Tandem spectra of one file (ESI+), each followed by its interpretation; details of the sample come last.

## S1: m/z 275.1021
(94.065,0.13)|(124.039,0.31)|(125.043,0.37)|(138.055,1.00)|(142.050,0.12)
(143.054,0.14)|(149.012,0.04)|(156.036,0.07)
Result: Best ion formula, uncertain: C14H15N2O4+. Estimated probability 0.89. tR 72 s.
Peak assignments: 142.050: C6H8NO3+ | 138.055: C7H8NO2+ | 124.039: C6H6NO2+ | 94.065: C6H8N+

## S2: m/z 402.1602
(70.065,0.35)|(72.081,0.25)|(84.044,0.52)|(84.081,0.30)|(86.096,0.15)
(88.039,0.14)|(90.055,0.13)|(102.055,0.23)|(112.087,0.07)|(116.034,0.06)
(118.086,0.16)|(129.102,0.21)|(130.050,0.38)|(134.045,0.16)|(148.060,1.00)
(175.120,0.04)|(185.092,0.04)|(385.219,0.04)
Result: Small ions: 130.050 C5H8NO3+, 129.102 C6H13N2O+, 118.086 C5H12NO2+, 116.034 C4H6NO3+, 112.087 C5H10N3+, 102.055 C4H8NO2+, 90.055 C3H8NO2+, 88.039 C3H6NO2+, 86.096 C5H12N+, 84.081 C5H10N+, 84.044 C4H6NO+, 72.081 C4H10N+, 70.065 C4H8N+. Often a marker: 86.096 (leucine or isoleucine immonium), 84.081 (lysine or pipecolate immonium), 84.044 (glutamate or glutamine fragment); isomers are possible. tR 72 s.

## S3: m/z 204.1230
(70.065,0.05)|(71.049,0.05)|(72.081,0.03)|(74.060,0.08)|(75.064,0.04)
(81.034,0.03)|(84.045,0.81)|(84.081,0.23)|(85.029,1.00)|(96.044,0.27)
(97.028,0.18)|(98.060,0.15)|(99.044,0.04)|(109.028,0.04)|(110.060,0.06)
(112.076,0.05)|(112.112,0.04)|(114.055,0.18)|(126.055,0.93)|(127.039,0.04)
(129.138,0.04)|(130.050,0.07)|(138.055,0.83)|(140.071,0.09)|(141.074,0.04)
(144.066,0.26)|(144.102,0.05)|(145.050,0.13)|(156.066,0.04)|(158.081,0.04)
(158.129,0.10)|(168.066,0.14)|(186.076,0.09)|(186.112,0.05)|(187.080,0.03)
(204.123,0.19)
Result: [M]+ of C9H18NO4; a weak lead is Acetylcarnitine, CC(=O)OC(CC(=O)O)C[N+](C)(C)C or something close to it. Estimated probability 0.54. tR 73 s.
Peak assignments: 204.123: precursor | 186.112: C9H16NO3+ | 158.081: C7H12NO3+ | 145.050: C6H9O4+ | 144.102: C7H14NO2+ | 144.066: C6H10NO3+ | 140.071: C7H10NO2+ | 138.055: C7H8NO2+ | 130.050: C5H8NO3+ | 127.039: C6H7O3+ | 126.055: C6H8NO2+ | 114.055: C5H8NO2+ | 112.076: C6H10NO+ | 110.060: C6H8NO+ | 109.028: C6H5O2+ | 98.060: C5H8NO+ | 97.028: C5H5O2+ | 96.044: C5H6NO+ | 85.029: C4H5O2+ | 84.081: C5H10N+ | 84.045: C4H6NO+ | 74.060: C3H8NO+ | 71.049: C4H7O+ | 70.065: C4H8N+
Possible structures for C9H18NO4 [M+H]+ (probability): Acetylcarnitine, CC(=O)OC(CC(=O)O)C[N+](C)(C)C 30% | something else 70%

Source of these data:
Organism: Solanum lycopersicum
Instrument: Q Exactive
Method: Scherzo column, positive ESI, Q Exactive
Extract: methanol-water (1:1)
Time: 48h
Material: Seedling
Data set: Tomato Endophyte Positive Mode
Keywords: Tomato, Endophyte
